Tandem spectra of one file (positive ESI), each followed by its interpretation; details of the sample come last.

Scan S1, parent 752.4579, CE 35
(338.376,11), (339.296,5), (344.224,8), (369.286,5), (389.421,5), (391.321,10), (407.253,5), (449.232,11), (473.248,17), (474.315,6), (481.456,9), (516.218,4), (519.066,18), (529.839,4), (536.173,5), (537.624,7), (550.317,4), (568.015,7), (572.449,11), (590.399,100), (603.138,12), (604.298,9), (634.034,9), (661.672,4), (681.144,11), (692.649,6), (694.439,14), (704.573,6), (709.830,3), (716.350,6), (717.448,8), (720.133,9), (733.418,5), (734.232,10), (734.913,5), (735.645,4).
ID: Best ion formula, uncertain: C40H66NO12+. Estimated probability 0.54. Observed at 5362 s.
Fragment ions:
391.321 C25H43O3+
572.449 C39H58NO2+ (loss of CH8O10)
590.399 C38H54O5+•

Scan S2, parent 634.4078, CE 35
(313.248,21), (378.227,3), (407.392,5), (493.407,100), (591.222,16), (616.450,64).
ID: Best ion formula, uncertain: C32H61NO9P+. A better scan would help confirm this. Some main peaks are unassigned, so the spectrum may be mixed. Observed at 5465 s.

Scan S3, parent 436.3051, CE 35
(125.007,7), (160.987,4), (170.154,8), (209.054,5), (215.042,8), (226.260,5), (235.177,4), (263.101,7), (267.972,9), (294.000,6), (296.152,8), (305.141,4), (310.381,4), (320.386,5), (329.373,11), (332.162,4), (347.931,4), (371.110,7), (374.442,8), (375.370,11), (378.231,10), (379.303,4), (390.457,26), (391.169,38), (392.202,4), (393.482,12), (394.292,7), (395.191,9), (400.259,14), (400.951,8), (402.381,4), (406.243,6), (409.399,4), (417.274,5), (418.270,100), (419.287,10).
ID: Best ion formula, uncertain: C25H42NO5+. Observed at 5447 s.

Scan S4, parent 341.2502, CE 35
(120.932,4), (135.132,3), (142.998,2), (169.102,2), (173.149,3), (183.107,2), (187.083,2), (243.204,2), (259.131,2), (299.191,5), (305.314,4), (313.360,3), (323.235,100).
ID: Best ion formula, uncertain: C20H37O2S+. A better scan would help confirm this. Observed at 5322 s.

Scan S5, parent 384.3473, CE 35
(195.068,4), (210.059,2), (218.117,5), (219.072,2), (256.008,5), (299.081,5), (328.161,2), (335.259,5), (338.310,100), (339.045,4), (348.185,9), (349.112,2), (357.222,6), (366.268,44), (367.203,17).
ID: Best ion formula, uncertain: C23H46NO3+. Some main peaks are unassigned, so the spectrum may be mixed. Observed at 5387 s.

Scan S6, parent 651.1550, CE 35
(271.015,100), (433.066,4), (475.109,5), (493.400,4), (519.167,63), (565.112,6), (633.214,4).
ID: Ion formula C29H31O17+; adduct and structure open. A better scan would help confirm this. Observed at 5463 s.

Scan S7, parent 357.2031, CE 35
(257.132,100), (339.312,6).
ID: Best ion formula, uncertain: C20H30NaO4+. This ion alone may not settle the call. Observed at 5440 s.

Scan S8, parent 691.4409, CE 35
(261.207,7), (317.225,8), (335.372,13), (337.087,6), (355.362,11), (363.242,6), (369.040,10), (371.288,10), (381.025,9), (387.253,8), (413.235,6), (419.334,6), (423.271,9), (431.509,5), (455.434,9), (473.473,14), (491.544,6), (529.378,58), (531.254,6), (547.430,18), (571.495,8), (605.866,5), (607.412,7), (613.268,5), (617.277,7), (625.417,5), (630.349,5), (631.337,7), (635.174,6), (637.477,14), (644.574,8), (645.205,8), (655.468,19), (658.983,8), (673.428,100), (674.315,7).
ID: Best ion formula, uncertain: C39H63O10+. Observed at 5497 s.

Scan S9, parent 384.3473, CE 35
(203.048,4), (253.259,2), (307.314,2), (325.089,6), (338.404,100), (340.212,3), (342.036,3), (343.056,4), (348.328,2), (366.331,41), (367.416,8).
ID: Best ion formula, uncertain: C23H46NO3+. Some main peaks are unassigned, so the spectrum may be mixed. Observed at 5313 s.

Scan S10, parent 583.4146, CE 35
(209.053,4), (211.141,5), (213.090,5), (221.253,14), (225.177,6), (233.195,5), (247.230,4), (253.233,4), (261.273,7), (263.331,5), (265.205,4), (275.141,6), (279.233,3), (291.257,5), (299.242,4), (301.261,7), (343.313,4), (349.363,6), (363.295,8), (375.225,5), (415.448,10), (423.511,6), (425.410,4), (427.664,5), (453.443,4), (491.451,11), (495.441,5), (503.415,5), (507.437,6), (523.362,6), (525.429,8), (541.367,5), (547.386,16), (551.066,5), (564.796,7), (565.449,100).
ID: Best ion formula, uncertain: C40H55O3+. This ion alone may not settle the call. Some main peaks are unassigned, so the spectrum may be mixed. Observed at 5495 s.

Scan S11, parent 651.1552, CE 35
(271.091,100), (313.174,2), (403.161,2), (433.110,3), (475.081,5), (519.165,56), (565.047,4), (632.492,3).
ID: Ion formula C29H31O17+; adduct and structure open. A better scan would help confirm this. Some main peaks are unassigned, so the spectrum may be mixed. Observed at 5380 s.

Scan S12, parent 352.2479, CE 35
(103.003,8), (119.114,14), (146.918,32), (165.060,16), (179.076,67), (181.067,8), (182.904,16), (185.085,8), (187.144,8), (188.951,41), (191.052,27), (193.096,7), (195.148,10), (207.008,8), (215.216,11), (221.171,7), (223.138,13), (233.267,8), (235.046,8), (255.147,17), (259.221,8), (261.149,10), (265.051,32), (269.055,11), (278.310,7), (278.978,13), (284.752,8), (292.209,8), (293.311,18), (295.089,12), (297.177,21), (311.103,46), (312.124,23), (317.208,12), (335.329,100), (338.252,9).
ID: Best ion formula, uncertain: C20H34NO4+. Some main peaks are unassigned, so the spectrum may be mixed. Observed at 5460 s.

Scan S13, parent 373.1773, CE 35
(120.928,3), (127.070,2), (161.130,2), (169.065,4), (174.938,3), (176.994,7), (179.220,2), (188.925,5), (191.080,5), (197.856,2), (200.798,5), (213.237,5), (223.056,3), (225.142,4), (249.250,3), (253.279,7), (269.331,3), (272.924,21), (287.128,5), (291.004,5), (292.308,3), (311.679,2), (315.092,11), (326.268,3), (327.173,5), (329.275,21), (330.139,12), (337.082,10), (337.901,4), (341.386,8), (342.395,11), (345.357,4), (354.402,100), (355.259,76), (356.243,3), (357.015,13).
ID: Best ion formula, uncertain: C20H30KO4+. This ion alone may not settle the call. Some main peaks are unassigned, so the spectrum may be mixed. Observed at 5438 s.

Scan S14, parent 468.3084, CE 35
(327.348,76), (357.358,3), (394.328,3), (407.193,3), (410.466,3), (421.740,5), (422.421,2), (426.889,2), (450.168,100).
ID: Best ion formula, uncertain: C22H47NO7P+. A better scan would help confirm this. Some main peaks are unassigned, so the spectrum may be mixed. Observed at 5328 s.

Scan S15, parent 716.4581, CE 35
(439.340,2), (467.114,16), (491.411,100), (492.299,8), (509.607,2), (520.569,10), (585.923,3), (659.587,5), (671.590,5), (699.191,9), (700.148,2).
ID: Ranked ion formulas (unconfirmed): C37H66NO12+ (score 0.20, explains 37%). Observed at 5344 s.

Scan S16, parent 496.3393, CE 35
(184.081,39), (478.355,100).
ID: Best ion formula, uncertain: C24H51NO7P+. Some main peaks are unassigned, so the spectrum may be mixed. Observed at 5286 s.

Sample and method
Listed for the study as a whole: Petroselinum crispum, blank sample
Acquired on: LTQ-FT (Thermo Fisher Scientific)
Sample: tissue: shoot; organism: Petroselinum crispum; treatment: greenhouse grown, 34S labeled; cultivar: Paramount
Data set: LC-MS analysis of parsley
Repository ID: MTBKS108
